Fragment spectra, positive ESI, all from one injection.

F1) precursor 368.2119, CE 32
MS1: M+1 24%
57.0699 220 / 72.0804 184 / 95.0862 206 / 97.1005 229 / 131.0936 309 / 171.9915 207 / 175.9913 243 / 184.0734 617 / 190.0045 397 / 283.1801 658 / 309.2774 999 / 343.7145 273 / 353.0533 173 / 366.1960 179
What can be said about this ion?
By mass alone: 95.0862 C7H11+, 72.0804 C4H10N+, 57.0699 C4H9+. Formula: undetermined. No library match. Retention 17.1 min.

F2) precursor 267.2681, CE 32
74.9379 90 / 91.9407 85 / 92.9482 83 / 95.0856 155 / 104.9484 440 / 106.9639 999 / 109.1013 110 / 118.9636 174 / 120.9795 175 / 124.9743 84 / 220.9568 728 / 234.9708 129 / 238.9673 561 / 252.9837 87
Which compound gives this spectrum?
Tentative composition C18H35O+. Much of the strong signal is not assigned to this ion. The spectrum may be mixed. Retention 17.2 min.

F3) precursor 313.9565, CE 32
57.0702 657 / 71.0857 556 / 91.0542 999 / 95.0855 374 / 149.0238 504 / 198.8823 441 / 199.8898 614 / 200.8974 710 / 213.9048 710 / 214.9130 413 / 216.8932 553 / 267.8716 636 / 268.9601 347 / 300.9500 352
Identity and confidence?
Likely inorganic or metal-containing ion. This scan alone may not settle the call. The spectrum may be mixed. Retention 17.2 min.

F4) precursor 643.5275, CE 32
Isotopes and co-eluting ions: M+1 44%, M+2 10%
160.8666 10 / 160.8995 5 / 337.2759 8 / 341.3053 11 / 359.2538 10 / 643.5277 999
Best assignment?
The ion is C39H72NaO5+. This scan alone may not settle the call. Retention 17.2 min.

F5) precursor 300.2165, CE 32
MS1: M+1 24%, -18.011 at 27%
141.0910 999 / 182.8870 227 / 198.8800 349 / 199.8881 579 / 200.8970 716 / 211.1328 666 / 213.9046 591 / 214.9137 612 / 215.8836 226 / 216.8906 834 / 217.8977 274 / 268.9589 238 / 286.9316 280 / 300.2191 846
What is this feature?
By mass alone: 141.0910 C8H13O2+. Formula: undetermined. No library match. Retention 17.2 min.

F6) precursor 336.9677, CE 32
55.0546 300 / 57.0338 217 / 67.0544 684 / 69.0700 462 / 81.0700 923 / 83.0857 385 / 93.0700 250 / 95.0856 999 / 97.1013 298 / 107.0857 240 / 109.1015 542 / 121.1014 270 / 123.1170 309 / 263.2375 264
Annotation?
Likely inorganic or metal-containing ion. This scan alone may not settle the call. The spectrum may be mixed. Retention 17.2 min.

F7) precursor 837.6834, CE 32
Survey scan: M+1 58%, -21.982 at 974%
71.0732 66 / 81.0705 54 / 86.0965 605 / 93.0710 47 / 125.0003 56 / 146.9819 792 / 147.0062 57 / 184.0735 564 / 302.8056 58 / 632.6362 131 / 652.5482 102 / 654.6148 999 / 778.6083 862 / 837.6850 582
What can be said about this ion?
Probably SM 42:1;O2, C47H95N2O6P, as [M+Na]+. Retention 17.3 min.
Peak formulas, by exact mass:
  81.0705: C6H9+
  86.0965: C5H12N+
  93.0710: C7H9+
  146.9819: C2H5NaO4P+
  654.6148: C42H81NNaO2+
  778.6083: C44H86NNaO6P+ (loss of C3H9N)
  837.6850: precursor

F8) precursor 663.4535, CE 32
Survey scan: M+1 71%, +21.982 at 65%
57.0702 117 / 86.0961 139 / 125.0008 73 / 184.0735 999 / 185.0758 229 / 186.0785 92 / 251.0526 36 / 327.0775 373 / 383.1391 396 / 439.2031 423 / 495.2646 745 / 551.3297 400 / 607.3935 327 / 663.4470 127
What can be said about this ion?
By mass alone: 86.0961 C5H12N+, 57.0702 C4H9+. Formula: undetermined. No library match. Retention 17.3 min.

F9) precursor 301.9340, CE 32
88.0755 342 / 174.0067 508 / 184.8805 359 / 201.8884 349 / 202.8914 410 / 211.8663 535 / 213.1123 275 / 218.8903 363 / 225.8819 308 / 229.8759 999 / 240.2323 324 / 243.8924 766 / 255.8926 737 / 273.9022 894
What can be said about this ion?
Likely inorganic or metal-containing ion. The spectrum may be mixed. Retention 17.3 min.

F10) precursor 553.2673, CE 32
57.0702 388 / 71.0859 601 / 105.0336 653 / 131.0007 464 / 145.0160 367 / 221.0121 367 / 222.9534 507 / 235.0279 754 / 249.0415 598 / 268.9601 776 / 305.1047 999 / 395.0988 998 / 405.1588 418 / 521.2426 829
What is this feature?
Precursor loses CH4O to 521.2426. By mass alone: 71.0859 C5H11+, 57.0702 C4H9+. Formula: undetermined. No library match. The spectrum may be mixed. Retention 17.3 min.

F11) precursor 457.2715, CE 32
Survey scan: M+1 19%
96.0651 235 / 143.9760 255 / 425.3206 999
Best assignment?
The ion is C26H42KO4+. This ion alone may not settle the call. Retention 17.3 min.

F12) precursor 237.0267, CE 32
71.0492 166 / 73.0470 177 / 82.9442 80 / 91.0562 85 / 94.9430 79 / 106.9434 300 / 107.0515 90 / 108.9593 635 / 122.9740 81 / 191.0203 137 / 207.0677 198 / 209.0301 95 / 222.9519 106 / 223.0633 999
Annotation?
By mass alone: 71.0492 C4H7O+. Formula: undetermined. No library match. The spectrum may be mixed. Retention 17.3 min.

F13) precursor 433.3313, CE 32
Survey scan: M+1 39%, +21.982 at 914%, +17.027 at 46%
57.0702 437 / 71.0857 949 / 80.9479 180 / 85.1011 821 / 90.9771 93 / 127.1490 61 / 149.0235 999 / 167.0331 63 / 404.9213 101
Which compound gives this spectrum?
Ion C27H45O4+, likely [M+H]+ of C27H44O4; structure open. Class: Benzene and substituted derivatives. Retention 17.3 min.
Structure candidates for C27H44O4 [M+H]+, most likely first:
  CC(C)CCCCCCCOC(=O)c1ccccc1C(=O)OCCCCCCC(C)C: 0.14
  2-O-decyl 1-O-nonyl benzene-1,2-dicarboxylate, CCCCCCCCCCOC(=O)c1ccccc1C(=O)OCCCCCCCCC: 0.09
  none of these: 0.77
Peak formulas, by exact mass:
  57.0702: C4H9+
  71.0857: C5H11+
  85.1011: C6H13+
  127.1490: C9H19+
  149.0235: C8H5O3+
  167.0331: C8H7O4+

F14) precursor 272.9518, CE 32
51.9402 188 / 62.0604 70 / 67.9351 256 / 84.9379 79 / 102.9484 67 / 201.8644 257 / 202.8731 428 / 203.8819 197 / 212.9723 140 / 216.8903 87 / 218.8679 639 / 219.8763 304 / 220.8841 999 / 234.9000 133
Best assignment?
Likely inorganic or metal-containing ion. The spectrum may be mixed. Retention 17.3 min.

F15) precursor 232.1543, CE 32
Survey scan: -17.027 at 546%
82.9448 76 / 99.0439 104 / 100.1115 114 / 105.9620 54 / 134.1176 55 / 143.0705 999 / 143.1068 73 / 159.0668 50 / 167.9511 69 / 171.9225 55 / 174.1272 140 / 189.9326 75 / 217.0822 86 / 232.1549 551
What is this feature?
Tentative composition C11H22NO4+. Retention 17.3 min.
Peak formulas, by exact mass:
  99.0439: C5H7O2+
  100.1115: C6H14N+
  134.1176: C6H16NO2+ (loss of C5H6O2)
  143.0705: C7H11O3+ (loss of C4H11NO)
  143.1068: C8H15O2+ (loss of C3H7NO2)
  232.1549: precursor

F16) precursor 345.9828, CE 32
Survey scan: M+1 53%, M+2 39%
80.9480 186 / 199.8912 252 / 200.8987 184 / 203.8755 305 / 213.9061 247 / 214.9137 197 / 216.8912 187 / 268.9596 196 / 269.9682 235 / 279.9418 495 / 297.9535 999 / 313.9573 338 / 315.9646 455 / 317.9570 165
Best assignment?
Likely inorganic or metal-containing ion. Retention 17.3 min.

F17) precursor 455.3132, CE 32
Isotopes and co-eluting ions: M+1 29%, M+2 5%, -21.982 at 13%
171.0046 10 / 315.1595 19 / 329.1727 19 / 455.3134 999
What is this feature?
The ion is C27H44NaO4+. Class: Benzene and substituted derivatives. Retention 17.3 min.
Peak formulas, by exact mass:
  329.1727: C18H26NaO4+
  455.3134: precursor

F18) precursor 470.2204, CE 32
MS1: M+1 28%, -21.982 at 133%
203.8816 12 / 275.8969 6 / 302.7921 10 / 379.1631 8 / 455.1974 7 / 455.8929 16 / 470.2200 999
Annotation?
The ion is C30H29N3NaO+. This ion alone may not settle the call. Retention 17.4 min.

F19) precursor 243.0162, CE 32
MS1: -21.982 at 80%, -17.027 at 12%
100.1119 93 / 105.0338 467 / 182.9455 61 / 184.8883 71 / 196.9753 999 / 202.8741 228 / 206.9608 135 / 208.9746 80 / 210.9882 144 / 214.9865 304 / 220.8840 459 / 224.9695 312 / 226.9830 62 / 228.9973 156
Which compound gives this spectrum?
Likely inorganic or metal-containing ion. Retention 17.4 min.

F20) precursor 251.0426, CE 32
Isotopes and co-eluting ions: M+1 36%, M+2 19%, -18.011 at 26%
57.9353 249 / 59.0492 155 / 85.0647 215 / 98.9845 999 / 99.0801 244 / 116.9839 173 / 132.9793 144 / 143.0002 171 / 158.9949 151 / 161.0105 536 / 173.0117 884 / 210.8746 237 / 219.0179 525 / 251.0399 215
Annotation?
By mass alone: 99.0801 C6H11O+, 85.0647 C5H9O+, 59.0492 C3H7O+. Formula: undetermined. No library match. Retention 17.4 min.

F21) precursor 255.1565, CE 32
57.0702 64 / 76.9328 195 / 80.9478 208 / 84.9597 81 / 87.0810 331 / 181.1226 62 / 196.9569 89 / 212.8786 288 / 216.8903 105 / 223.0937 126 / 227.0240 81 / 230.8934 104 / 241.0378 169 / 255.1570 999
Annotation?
By mass alone: 87.0810 C5H11O+, 57.0702 C4H9+. Formula: undetermined. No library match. The spectrum may be mixed. Retention 17.4 min.

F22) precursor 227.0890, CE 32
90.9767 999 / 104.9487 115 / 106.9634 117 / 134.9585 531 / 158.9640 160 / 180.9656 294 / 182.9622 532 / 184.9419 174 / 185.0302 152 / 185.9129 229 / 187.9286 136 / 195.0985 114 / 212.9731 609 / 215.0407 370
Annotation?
Likely inorganic or metal-containing ion. The spectrum may be mixed. Retention 17.4 min.

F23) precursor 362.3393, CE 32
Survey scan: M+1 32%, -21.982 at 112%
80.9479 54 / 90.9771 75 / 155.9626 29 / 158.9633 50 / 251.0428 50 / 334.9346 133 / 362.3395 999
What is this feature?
The ion is C22H45NNaO+. This ion alone may not settle the call. Retention 17.4 min.

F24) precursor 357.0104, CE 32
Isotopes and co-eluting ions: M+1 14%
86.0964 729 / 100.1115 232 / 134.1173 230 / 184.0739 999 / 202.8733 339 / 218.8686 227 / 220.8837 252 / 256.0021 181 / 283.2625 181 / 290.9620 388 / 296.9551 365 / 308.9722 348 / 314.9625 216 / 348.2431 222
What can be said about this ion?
Likely inorganic or metal-containing ion. Retention 17.4 min.

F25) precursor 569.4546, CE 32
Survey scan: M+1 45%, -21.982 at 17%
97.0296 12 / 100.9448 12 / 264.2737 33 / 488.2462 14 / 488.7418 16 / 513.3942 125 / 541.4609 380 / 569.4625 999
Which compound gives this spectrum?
Precursor loses CO to 541.4609. Candidate ion formulas, none certain: C37H61O4+ 0.15. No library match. Retention 17.5 min.

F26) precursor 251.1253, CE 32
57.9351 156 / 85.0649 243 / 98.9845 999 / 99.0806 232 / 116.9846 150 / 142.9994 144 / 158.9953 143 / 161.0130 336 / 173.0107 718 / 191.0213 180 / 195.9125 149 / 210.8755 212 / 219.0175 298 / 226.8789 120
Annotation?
By mass alone: 99.0806 C6H11O+, 85.0649 C5H9O+. Formula: undetermined. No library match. The spectrum may be mixed. Retention 17.5 min.

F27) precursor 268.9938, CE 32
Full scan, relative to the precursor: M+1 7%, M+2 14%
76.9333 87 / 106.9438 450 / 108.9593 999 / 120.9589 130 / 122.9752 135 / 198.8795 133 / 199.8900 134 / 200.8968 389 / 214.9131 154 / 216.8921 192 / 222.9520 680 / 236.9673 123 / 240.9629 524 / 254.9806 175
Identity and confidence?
Likely inorganic or metal-containing ion. Retention 17.5 min.

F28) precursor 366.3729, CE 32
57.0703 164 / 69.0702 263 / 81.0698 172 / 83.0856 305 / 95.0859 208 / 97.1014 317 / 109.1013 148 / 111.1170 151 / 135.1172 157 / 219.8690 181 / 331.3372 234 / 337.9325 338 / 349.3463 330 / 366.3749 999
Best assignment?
The ion is C24H48NO+. Class: Fatty Acyls. The spectrum may be mixed. Retention 17.5 min.
Peak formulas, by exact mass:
  57.0703: C4H9+
  69.0702: C5H9+
  81.0698: C6H9+
  83.0856: C6H11+
  95.0859: C7H11+
  97.1014: C7H13+
  109.1013: C8H13+
  111.1170: C8H15+
  135.1172: C10H15+
  331.3372: C24H43+ (loss of H2O + NH3)
  349.3463: C24H45O+ (loss of NH3)
  366.3749: precursor

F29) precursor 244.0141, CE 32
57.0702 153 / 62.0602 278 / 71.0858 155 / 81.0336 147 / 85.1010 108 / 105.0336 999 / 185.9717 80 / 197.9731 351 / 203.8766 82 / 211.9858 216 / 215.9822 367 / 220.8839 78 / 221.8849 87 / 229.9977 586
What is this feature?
Precursor loses C2H4 to 215.9822, C2H6O to 197.9731. By mass alone: 62.0602 C2H8NO+. Formula: undetermined. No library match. The spectrum may be mixed. Retention 17.5 min.

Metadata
Mass spectrometer: Thermo Q Exactive HF-X Orbitrap
Study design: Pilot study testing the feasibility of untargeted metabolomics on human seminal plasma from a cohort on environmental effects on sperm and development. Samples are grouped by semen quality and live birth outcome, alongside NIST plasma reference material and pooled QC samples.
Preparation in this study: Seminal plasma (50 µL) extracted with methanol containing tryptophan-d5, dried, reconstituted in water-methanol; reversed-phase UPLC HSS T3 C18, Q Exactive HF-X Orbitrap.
Run type: pooled QC
Run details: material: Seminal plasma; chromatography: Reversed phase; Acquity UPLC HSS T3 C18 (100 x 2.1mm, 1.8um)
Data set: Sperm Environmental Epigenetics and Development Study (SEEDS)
